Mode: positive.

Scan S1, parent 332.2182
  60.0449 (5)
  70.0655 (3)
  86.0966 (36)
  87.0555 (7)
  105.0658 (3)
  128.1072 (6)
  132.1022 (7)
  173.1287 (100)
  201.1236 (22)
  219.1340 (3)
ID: [M+H]+ of C15H29N3O5; a weak lead is Ser-Ile-Leu, CCC(C)C(NC(=O)C(N)CO)C(=O)NC(CC(C)C)C(=O)O or something close to it. Class: Carboxylic acids and derivatives. It comes off at 3.4 min.
Chance of each structure for C15H29N3O5 [M+H]+: 0.16 Ser-Ile-Ile, CCC(C)C(NC(=O)C(NC(=O)C(N)CO)C(C)CC)C(=O)O | 0.10 Ser-Ile-Leu, CCC(C)C(NC(=O)C(N)CO)C(=O)NC(CC(C)C)C(=O)O | 0.04 Ser-Leu-Leu, CC(C)CC(NC(=O)C(CC(C)C)NC(=O)C(N)CO)C(=O)O | 0.04 Ser-Leu-Ile, CCC(C)C(NC(=O)C(CC(C)C)NC(=O)C(N)CO)C(=O)O | 0.66 other
Peaks: 60.0449 = C2H6NO+ | 86.0966 = C5H12N+ | 87.0555 = C3H7N2O+ | 128.1072 = C7H14NO+ | 132.1022 = C6H14NO2+ | 173.1287 = C8H17N2O2+ | 201.1236 = C9H17N2O3+

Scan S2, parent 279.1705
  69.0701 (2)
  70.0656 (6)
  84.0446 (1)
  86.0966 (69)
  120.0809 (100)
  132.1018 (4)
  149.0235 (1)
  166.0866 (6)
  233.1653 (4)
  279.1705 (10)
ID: [M+H]+ of C15H22N2O3; a weak lead is H-Leu-Phe-OH, CC(C)CC(N)C(=O)NC(Cc1ccccc1)C(=O)O or something close to it. Class: Carboxylic acids and derivatives. It comes off at 3.2 min.
Chance of each structure for C15H22N2O3 [M+H]+: 0.52 H-Leu-Phe-OH, CC(C)CC(N)C(=O)NC(Cc1ccccc1)C(=O)O | 0.06 H-Ile-Phe, CCC(C)C(N)C(=O)NC(Cc1ccccc1)C(=O)O | 0.42 other
Peaks: 70.0656 = C4H8N+ | 86.0966 = C5H12N+ | 120.0809 = C8H10N+ | 166.0866 = C9H12NO2+ | 233.1653 = C14H21N2O+ (loss of CH2O2) | 279.1705 = C15H23N2O3+ precursor

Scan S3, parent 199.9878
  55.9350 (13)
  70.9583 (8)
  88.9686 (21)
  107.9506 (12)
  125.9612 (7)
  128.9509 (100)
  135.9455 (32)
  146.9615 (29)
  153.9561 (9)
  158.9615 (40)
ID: Likely inorganic or metal-containing ion. It comes off at 3.4 min.

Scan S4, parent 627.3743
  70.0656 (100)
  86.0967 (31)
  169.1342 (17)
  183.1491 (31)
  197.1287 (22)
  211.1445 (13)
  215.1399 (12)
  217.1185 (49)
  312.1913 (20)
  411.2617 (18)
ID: [M+H]+ of C29H50N6O9; a weak lead is CCC(C)C(NC(=O)C1CCCN1C(=O)C(N)C(C)C)C(=O)NC(C(=O)N1CCCC1C(=O)NC(C(=O)O)C(C)O)C(C)O or something close to it. Class: Polypeptides. It comes off at 3.3 min.
Chance of each structure for C29H50N6O9 [M+H]+: 0.12 CCC(C)C(NC(=O)C1CCCN1C(=O)C(N)C(C)C)C(=O)NC(C(=O)N1CCCC1C(=O)NC(C(=O)O)C(C)O)C(C)O | 0.03 CC(C)CC(NC(=O)C1CCCN1C(=O)C(N)C(C)C)C(=O)NC(C(=O)N1CCCC1C(=O)NC(C(=O)O)C(C)O)C(C)O (in silico) | 0.85 other
Peaks: 70.0656 = C4H8N+ | 86.0967 = C5H12N+ | 169.1342 = C9H17N2O+ | 183.1491 = C10H19N2O+ | 197.1287 = C10H17N2O2+ | 211.1445 = C11H19N2O2+ | 215.1399 = C10H19N2O3+ | 217.1185 = C9H17N2O4+ | 411.2617 = C20H35N4O5+

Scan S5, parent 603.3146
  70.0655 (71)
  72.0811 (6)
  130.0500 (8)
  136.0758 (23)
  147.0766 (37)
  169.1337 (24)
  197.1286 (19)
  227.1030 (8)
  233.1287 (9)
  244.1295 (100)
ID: [M+H]+ of C29H42N6O8; probably CC(C)C(N)C(=O)N1CCCC1C(=O)NC(Cc1ccc(O)cc1)C(=O)N1CCCC1C(=O)NC(CCC(N)=O)C(=O)O or a near isomer. Class: Polypeptides. It comes off at 3.2 min.
Chance of each structure for C29H42N6O8 [M+H]+: 0.79 CC(C)C(N)C(=O)N1CCCC1C(=O)NC(Cc1ccc(O)cc1)C(=O)N1CCCC1C(=O)NC(CCC(N)=O)C(=O)O | 0.21 other
Peaks: 70.0655 = C4H8N+ | 72.0811 = C4H10N+ | 130.0500 = C5H8NO3+ | 136.0758 = C8H10NO+ | 147.0766 = C5H11N2O3+ | 169.1337 = C9H17N2O+ | 197.1286 = C10H17N2O2+ | 227.1030 = C10H15N2O4+ | 233.1287 = C13H17N2O2+ | 244.1295 = C10H18N3O4+

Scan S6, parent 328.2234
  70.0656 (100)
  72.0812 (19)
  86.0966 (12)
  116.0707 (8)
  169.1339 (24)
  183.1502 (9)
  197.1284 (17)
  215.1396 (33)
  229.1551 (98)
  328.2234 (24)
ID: [M+H]+ of C16H29N3O4; a weak lead is Diprotin B, CC(C)CC(NC(=O)C1CCCN1C(=O)C(N)C(C)C)C(=O)O or something close to it. Class: Carboxylic acids and derivatives. It comes off at 3.1 min.
Chance of each structure for C16H29N3O4 [M+H]+: 0.30 Diprotin B, CC(C)CC(NC(=O)C1CCCN1C(=O)C(N)C(C)C)C(=O)O | 0.11 CCC(C)C(NC(=O)C1CCCN1C(=O)C(N)C(C)C)C(=O)O | 0.59 other
Peaks: 70.0656 = C4H8N+ | 72.0812 = C4H10N+ | 86.0966 = C5H12N+ | 116.0707 = C5H10NO2+ | 169.1339 = C9H17N2O+ | 183.1502 = C10H19N2O+ | 197.1284 = C10H17N2O2+ | 215.1396 = C10H19N2O3+ | 229.1551 = C11H21N2O3+ (loss of C5H9NO) | 328.2234 = C16H30N3O4+ precursor

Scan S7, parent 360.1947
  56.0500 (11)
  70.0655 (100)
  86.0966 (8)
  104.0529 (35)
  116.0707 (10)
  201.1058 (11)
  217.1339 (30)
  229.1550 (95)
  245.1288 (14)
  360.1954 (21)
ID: Likely formula C16H29N3O4S ([M+H]+, ion C16H30N3O4S+). Class: Carboxylic acids and derivatives. It comes off at 3.7 min.
Chance of each structure for C16H29N3O4S [M+H]+: 0.20 Met-Pro-Leu, CSCCC(N)C(=O)N1CCCC1C(=O)NC(CC(C)C)C(=O)O | 0.17 Met-Pro-Ile, CCC(C)C(NC(=O)C1CCCN1C(=O)C(N)CCSC)C(=O)O | 0.63 other
Peaks: 56.0500 = C3H6N+ | 70.0655 = C4H8N+ | 86.0966 = C5H12N+ | 104.0529 = C4H10NS+ | 116.0707 = C5H10NO2+ | 201.1058 = C9H17N2OS+ | 217.1339 = C13H17N2O+ | 229.1550 = C11H21N2O3+ | 245.1288 = C14H17N2O2+ | 360.1954 = C16H30N3O4S+ precursor

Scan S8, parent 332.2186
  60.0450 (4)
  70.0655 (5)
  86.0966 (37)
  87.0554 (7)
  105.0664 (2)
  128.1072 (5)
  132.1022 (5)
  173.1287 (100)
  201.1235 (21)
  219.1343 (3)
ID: [M+H]+ of C15H29N3O5; a weak lead is Ser-Ile-Leu, CCC(C)C(NC(=O)C(N)CO)C(=O)NC(CC(C)C)C(=O)O or something close to it. Class: Carboxylic acids and derivatives. It comes off at 3.5 min.
Chance of each structure for C15H29N3O5 [M+H]+: 0.16 Ser-Ile-Ile, CCC(C)C(NC(=O)C(NC(=O)C(N)CO)C(C)CC)C(=O)O | 0.10 Ser-Ile-Leu, CCC(C)C(NC(=O)C(N)CO)C(=O)NC(CC(C)C)C(=O)O | 0.04 Ser-Leu-Leu, CC(C)CC(NC(=O)C(CC(C)C)NC(=O)C(N)CO)C(=O)O | 0.04 Ser-Leu-Ile, CCC(C)C(NC(=O)C(CC(C)C)NC(=O)C(N)CO)C(=O)O | 0.66 other
Peaks: 60.0450 = C2H6NO+ | 70.0655 = C4H8N+ | 86.0966 = C5H12N+ | 87.0554 = C3H7N2O+ | 128.1072 = C7H14NO+ | 132.1022 = C6H14NO2+ | 173.1287 = C8H17N2O2+ | 201.1235 = C9H17N2O3+

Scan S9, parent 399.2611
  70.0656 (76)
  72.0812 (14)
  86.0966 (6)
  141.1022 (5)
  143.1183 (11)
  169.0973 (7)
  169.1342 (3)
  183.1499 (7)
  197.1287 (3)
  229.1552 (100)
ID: [M+H]+ of C19H34N4O5; a weak lead is CCC(C)C(NC(=O)C1CCCN1C(=O)C(NC(=O)C(C)N)C(C)C)C(=O)O or something close to it. It comes off at 3.5 min.
Chance of each structure for C19H34N4O5 [M+H]+: 0.36 CCC(C)C(NC(=O)C1CCCN1C(=O)C(NC(=O)C(C)N)C(C)C)C(=O)O | 0.03 CC(C)CC(NC(=O)C1CCCN1C(=O)C(NC(=O)C(C)N)C(C)C)C(=O)O (in silico) | 0.61 other
Peaks: 70.0656 = C4H8N+ | 72.0812 = C4H10N+ | 86.0966 = C5H12N+ | 141.1022 = C7H13N2O+ | 143.1183 = C7H15N2O+ | 169.0973 = C8H13N2O2+ | 183.1499 = C10H19N2O+ | 229.1552 = C11H21N2O3+

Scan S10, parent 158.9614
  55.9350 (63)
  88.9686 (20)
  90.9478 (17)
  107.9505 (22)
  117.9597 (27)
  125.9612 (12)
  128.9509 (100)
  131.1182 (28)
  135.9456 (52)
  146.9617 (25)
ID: Likely inorganic or metal-containing ion. It comes off at 3.3 min.

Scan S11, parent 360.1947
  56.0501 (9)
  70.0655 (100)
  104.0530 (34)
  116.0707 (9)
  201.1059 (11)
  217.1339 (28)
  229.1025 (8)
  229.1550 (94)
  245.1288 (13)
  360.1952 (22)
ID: Likely formula C16H29N3O4S ([M+H]+, ion C16H30N3O4S+). Class: Carboxylic acids and derivatives. It comes off at 3.6 min.
Chance of each structure for C16H29N3O4S [M+H]+: 0.20 Met-Pro-Leu, CSCCC(N)C(=O)N1CCCC1C(=O)NC(CC(C)C)C(=O)O | 0.17 Met-Pro-Ile, CCC(C)C(NC(=O)C1CCCN1C(=O)C(N)CCSC)C(=O)O | 0.63 other
Peaks: 56.0501 = C3H6N+ | 70.0655 = C4H8N+ | 104.0530 = C4H10NS+ | 116.0707 = C5H10NO2+ | 201.1059 = C9H17N2OS+ | 217.1339 = C13H17N2O+ | 229.1550 = C11H21N2O3+ | 245.1288 = C14H17N2O2+ | 360.1952 = C16H30N3O4S+ precursor

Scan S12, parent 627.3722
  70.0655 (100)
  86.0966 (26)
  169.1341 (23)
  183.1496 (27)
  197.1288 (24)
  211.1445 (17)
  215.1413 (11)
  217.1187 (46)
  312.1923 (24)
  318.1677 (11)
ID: [M+H]+ of C29H50N6O9; a weak lead is CCC(C)C(NC(=O)C1CCCN1C(=O)C(N)C(C)C)C(=O)NC(C(=O)N1CCCC1C(=O)NC(C(=O)O)C(C)O)C(C)O or something close to it. Class: Polypeptides. It comes off at 3.3 min.
Chance of each structure for C29H50N6O9 [M+H]+: 0.12 CCC(C)C(NC(=O)C1CCCN1C(=O)C(N)C(C)C)C(=O)NC(C(=O)N1CCCC1C(=O)NC(C(=O)O)C(C)O)C(C)O | 0.03 CC(C)CC(NC(=O)C1CCCN1C(=O)C(N)C(C)C)C(=O)NC(C(=O)N1CCCC1C(=O)NC(C(=O)O)C(C)O)C(C)O (in silico) | 0.85 other
Peaks: 70.0655 = C4H8N+ | 86.0966 = C5H12N+ | 169.1341 = C9H17N2O+ | 183.1496 = C10H19N2O+ | 197.1288 = C10H17N2O2+ | 211.1445 = C11H19N2O2+ | 215.1413 = C13H17N3+• | 217.1187 = C9H17N2O4+ | 312.1923 = C15H26N3O4+

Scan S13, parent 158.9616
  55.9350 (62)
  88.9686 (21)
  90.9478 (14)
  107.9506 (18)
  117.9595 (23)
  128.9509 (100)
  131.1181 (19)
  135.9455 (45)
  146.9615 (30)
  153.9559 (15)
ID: Likely inorganic or metal-containing ion. It comes off at 3.1 min.

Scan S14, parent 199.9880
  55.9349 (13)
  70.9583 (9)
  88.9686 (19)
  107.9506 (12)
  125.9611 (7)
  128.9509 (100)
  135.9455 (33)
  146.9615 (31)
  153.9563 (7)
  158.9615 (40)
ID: Likely inorganic or metal-containing ion. It comes off at 3.2 min.

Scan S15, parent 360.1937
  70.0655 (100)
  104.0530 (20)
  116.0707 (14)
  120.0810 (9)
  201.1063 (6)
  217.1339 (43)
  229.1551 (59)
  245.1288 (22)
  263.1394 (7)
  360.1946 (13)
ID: Likely formula C16H29N3O4S ([M+H]+, ion C16H30N3O4S+). It comes off at 3.4 min.
Chance of each structure for C16H29N3O4S [M+H]+: 0.19 Met-Pro-Ile, CCC(C)C(NC(=O)C1CCCN1C(=O)C(N)CCSC)C(=O)O | 0.08 Met-Pro-Leu, CSCCC(N)C(=O)N1CCCC1C(=O)NC(CC(C)C)C(=O)O | 0.07 Met-Ile-Pro, CCC(C)C(NC(=O)C(N)CCSC)C(=O)N1CCCC1C(=O)O | 0.03 Met-Leu-Pro, CSCCC(N)C(=O)NC(CC(C)C)C(=O)N1CCCC1C(=O)O | 0.63 other
Peaks: 70.0655 = C4H8N+ | 104.0530 = C4H10NS+ | 116.0707 = C5H10NO2+ | 120.0810 = C8H10N+ | 201.1063 = C9H17N2OS+ | 217.1339 = C13H17N2O+ | 229.1551 = C11H21N2O3+ | 245.1288 = C14H17N2O2+ | 263.1394 = C14H19N2O3+ (loss of C2H11NOS) | 360.1946 = C16H30N3O4S+ precursor

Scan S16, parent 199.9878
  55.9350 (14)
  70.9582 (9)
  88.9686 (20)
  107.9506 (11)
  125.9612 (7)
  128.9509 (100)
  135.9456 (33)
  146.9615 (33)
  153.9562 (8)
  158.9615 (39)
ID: Likely inorganic or metal-containing ion. It comes off at 3.1 min.

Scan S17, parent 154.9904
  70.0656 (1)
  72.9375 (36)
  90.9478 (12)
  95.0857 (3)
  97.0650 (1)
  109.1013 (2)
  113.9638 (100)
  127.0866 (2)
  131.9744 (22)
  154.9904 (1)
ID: Likely inorganic or metal-containing ion. It comes off at 3.4 min.

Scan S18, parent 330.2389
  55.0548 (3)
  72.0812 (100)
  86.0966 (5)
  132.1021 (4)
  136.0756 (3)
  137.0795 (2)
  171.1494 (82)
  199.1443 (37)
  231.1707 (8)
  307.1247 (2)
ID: Likely formula C16H31N3O4 ([M+H]+, ion C16H32N3O4+). It comes off at 3.4 min.
Chance of each structure for C16H31N3O4 [M+H]+: 0.29 Val-Val-Leu, CC(C)CC(NC(=O)C(NC(=O)C(N)C(C)C)C(C)C)C(=O)O | 0.18 Val-Val-Ile, CCC(C)C(NC(=O)C(NC(=O)C(N)C(C)C)C(C)C)C(=O)O | 0.53 other
Peaks: 72.0812 = C4H10N+ | 86.0966 = C5H12N+ | 171.1494 = C9H19N2O+ | 199.1443 = C10H19N2O2+ | 231.1707 = C11H23N2O3+ (loss of C5H9NO)

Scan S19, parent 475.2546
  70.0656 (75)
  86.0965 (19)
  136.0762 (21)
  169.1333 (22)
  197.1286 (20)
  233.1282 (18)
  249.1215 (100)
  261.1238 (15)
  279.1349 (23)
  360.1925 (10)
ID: Tentative composition C24H35N4O6+. This scan alone may not settle the call. It comes off at 3.4 min.
Peaks: 70.0656 = C4H8N+ | 86.0965 = C5H12N+ | 136.0762 = C8H10NO+ | 169.1333 = C9H17N2O+ | 197.1286 = C10H17N2O2+ | 233.1282 = C13H17N2O2+ | 261.1238 = C14H17N2O3+ | 279.1349 = C14H19N2O4+ | 360.1925 = C19H26N3O4+

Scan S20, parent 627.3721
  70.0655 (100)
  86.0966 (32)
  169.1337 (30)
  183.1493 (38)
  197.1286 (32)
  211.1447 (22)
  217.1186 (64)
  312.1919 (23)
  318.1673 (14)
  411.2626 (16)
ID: [M+H]+ of C29H50N6O9; a weak lead is CCC(C)C(NC(=O)C1CCCN1C(=O)C(N)C(C)C)C(=O)NC(C(=O)N1CCCC1C(=O)NC(C(=O)O)C(C)O)C(C)O or something close to it. Class: Polypeptides. It comes off at 3.4 min.
Chance of each structure for C29H50N6O9 [M+H]+: 0.12 CCC(C)C(NC(=O)C1CCCN1C(=O)C(N)C(C)C)C(=O)NC(C(=O)N1CCCC1C(=O)NC(C(=O)O)C(C)O)C(C)O | 0.03 CC(C)CC(NC(=O)C1CCCN1C(=O)C(N)C(C)C)C(=O)NC(C(=O)N1CCCC1C(=O)NC(C(=O)O)C(C)O)C(C)O (in silico) | 0.85 other
Peaks: 70.0655 = C4H8N+ | 86.0966 = C5H12N+ | 169.1337 = C9H17N2O+ | 183.1493 = C10H19N2O+ | 197.1286 = C10H17N2O2+ | 211.1447 = C11H19N2O2+ | 217.1186 = C9H17N2O4+ | 312.1919 = C15H26N3O4+ | 318.1673 = C13H24N3O6+ | 411.2626 = C22H37NO6+•

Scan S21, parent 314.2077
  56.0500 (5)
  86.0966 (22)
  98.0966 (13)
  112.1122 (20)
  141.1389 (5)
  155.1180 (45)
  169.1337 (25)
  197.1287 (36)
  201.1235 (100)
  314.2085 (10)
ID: Likely formula C15H27N3O4 ([M+H]+, ion C15H28N3O4+). Class: Carboxylic acids and derivatives. It comes off at 3.6 min.
Peaks: 56.0500 = C3H6N+ | 86.0966 = C5H12N+ | 98.0966 = C6H12N+ | 112.1122 = C7H14N+ | 141.1389 = C8H17N2+ | 155.1180 = C8H15N2O+ | 169.1337 = C9H17N2O+ | 197.1287 = C10H17N2O2+ | 201.1235 = C9H17N2O3+ | 314.2085 = C15H28N3O4+ precursor

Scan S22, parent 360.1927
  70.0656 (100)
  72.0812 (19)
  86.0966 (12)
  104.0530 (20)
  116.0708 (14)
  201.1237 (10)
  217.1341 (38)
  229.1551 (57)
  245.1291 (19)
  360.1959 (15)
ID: [M+H]+ of C19H25N3O4; a weak lead is Pro-Phe-Pro, O=C(NC(Cc1ccccc1)C(=O)N1CCCC1C(=O)O)C1CCCN1 or something close to it. This scan alone may not settle the call. It comes off at 3.1 min.
Chance of each structure for C19H25N3O4 [M+H]+: 0.58 Pro-Phe-Pro, O=C(NC(Cc1ccccc1)C(=O)N1CCCC1C(=O)O)C1CCCN1 | 0.03 Phe-Pro-Pro, NC(Cc1ccccc1)C(=O)N1CCCC1C(=O)N1CCCC1C(=O)O | 0.39 other
Peaks: 70.0656 = C4H8N+ | 72.0812 = C4H10N+ | 86.0966 = C5H12N+ | 116.0708 = C5H10NO2+ | 201.1237 = C9H17N2O3+ | 217.1341 = C13H17N2O+ | 229.1551 = C11H21N2O3+ | 245.1291 = C14H17N2O2+ | 360.1959 = C19H26N3O4+ precursor

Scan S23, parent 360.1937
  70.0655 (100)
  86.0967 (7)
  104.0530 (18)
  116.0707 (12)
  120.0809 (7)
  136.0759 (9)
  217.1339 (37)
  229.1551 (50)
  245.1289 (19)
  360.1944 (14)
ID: Likely formula C16H29N3O4S ([M+H]+, ion C16H30N3O4S+). It comes off at 3.2 min.
Chance of each structure for C16H29N3O4S [M+H]+: 0.19 Met-Pro-Ile, CCC(C)C(NC(=O)C1CCCN1C(=O)C(N)CCSC)C(=O)O | 0.08 Met-Pro-Leu, CSCCC(N)C(=O)N1CCCC1C(=O)NC(CC(C)C)C(=O)O | 0.07 Met-Ile-Pro, CCC(C)C(NC(=O)C(N)CCSC)C(=O)N1CCCC1C(=O)O | 0.03 Met-Leu-Pro, CSCCC(N)C(=O)NC(CC(C)C)C(=O)N1CCCC1C(=O)O | 0.63 other
Peaks: 70.0655 = C4H8N+ | 86.0967 = C5H12N+ | 104.0530 = C4H10NS+ | 116.0707 = C5H10NO2+ | 120.0809 = C8H10N+ | 136.0759 = C8H10NO+ | 217.1339 = C13H17N2O+ | 229.1551 = C11H21N2O3+ | 245.1289 = C14H17N2O2+ | 360.1944 = C16H30N3O4S+ precursor

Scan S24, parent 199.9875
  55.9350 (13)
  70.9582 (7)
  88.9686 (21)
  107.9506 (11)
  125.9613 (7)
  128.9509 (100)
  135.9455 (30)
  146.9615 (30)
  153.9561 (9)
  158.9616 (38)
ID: Likely inorganic or metal-containing ion. It comes off at 3.3 min.

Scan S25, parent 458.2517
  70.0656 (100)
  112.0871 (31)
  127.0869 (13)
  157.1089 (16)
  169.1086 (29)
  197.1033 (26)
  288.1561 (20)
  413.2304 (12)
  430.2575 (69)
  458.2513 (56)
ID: Tentative composition C22H32N7O4+. It comes off at 3.2 min.
Chance of each structure for C22H31N7O4 [M+H]+: 0.08 N=C(N)NCCCC1NC(=O)CNC(=O)C2CCCN2C(=O)C(Cc2ccccc2)NC1=O (in silico) | 0.04 N=C(N)NCCCC1NC(=O)C(Cc2ccccc2)NC(=O)C2CCCN2C(=O)CNC1=O (in silico) | 0.88 other
Peaks: 70.0656 = C4H8N+ | 112.0871 = C5H10N3+ | 127.0869 = C6H11N2O+ | 157.1089 = C6H13N4O+ | 169.1086 = C7H13N4O+ | 197.1033 = C8H13N4O2+ | 288.1561 = C13H18N7O+ | 413.2304 = C21H29N6O3+ (loss of CH3NO) | 430.2575 = C21H32N7O3+ (loss of CO) | 458.2513 = C22H32N7O4+ precursor

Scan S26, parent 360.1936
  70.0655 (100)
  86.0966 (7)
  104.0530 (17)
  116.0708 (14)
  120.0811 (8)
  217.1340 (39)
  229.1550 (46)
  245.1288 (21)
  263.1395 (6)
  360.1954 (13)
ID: Likely formula C16H29N3O4S ([M+H]+, ion C16H30N3O4S+). It comes off at 3.3 min.
Chance of each structure for C16H29N3O4S [M+H]+: 0.20 Met-Pro-Leu, CSCCC(N)C(=O)N1CCCC1C(=O)NC(CC(C)C)C(=O)O | 0.17 Met-Pro-Ile, CCC(C)C(NC(=O)C1CCCN1C(=O)C(N)CCSC)C(=O)O | 0.63 other
Peaks: 70.0655 = C4H8N+ | 86.0966 = C5H12N+ | 104.0530 = C4H10NS+ | 116.0708 = C5H10NO2+ | 120.0811 = C8H10N+ | 217.1340 = C13H17N2O+ | 229.1550 = C11H21N2O3+ | 245.1288 = C14H17N2O2+ | 263.1395 = C14H19N2O3+ (loss of C2H11NOS) | 360.1954 = C16H30N3O4S+ precursor

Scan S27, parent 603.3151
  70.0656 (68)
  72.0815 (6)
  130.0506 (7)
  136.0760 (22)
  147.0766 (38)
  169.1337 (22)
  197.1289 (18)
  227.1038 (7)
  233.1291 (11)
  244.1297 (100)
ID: [M+H]+ of C29H42N6O8; probably CC(C)C(N)C(=O)N1CCCC1C(=O)NC(Cc1ccc(O)cc1)C(=O)N1CCCC1C(=O)NC(CCC(N)=O)C(=O)O or a near isomer. Class: Polypeptides. It comes off at 3.1 min.
Chance of each structure for C29H42N6O8 [M+H]+: 0.79 CC(C)C(N)C(=O)N1CCCC1C(=O)NC(Cc1ccc(O)cc1)C(=O)N1CCCC1C(=O)NC(CCC(N)=O)C(=O)O | 0.21 other
Peaks: 70.0656 = C4H8N+ | 72.0815 = C4H10N+ | 130.0506 = C5H8NO3+ | 136.0760 = C8H10NO+ | 147.0766 = C5H11N2O3+ | 169.1337 = C9H17N2O+ | 197.1289 = C10H17N2O2+ | 233.1291 = C13H17N2O2+ | 244.1297 = C10H18N3O4+

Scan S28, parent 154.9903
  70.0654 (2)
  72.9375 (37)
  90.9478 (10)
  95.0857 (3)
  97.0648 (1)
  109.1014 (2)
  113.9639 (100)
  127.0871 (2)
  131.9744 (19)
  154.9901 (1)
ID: Likely inorganic or metal-containing ion. It comes off at 3.5 min.

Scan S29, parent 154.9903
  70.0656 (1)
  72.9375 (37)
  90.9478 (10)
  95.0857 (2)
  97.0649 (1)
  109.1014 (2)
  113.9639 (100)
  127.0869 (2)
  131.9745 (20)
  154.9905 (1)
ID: Likely inorganic or metal-containing ion. It comes off at 3.1 min.

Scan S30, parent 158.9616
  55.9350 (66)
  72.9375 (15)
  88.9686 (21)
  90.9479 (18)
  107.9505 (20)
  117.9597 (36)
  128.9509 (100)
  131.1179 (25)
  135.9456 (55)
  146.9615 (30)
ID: Likely inorganic or metal-containing ion. It comes off at 3.4 min.

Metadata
Source: Clostridium sp
MS platform: Q Exactive
Medium: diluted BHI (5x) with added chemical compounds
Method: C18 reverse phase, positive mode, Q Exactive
Setting: anaerobic culture
Extract: methanol-water (1:1)
Time: 120 h
Project: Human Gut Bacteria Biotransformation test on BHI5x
